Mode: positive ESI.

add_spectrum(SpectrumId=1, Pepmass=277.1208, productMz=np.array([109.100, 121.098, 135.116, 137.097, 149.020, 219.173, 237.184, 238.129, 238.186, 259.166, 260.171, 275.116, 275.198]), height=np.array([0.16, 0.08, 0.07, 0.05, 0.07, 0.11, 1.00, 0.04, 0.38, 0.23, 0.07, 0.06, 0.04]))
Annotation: Tentative composition C14H17N2O4+. This spectrum alone may not be enough to confirm it. Much of the strong signal is not assigned to this ion. Elutes at 5.4 min.

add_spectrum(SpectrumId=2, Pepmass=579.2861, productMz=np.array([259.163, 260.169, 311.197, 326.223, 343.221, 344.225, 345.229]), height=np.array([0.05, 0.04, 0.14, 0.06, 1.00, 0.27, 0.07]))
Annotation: Tentative composition C25H48NaO11S+. This ion alone may not settle the call. Elutes at 5.7 min.

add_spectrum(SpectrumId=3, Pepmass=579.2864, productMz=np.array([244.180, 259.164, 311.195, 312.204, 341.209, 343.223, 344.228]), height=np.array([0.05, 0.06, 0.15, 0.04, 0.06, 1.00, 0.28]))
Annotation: Likely formula C25H48O11S ([M+Na]+, ion C25H48NaO11S+). This ion alone may not settle the call. Elutes at 5.7 min.

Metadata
Source: Cyanobacteria
MS platform: maXis
Preparation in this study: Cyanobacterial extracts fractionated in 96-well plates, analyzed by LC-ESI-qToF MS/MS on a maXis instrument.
Run details: method: LC-ESI-qToF MS/MS, maXis
Project: Cyanobacteria
Repository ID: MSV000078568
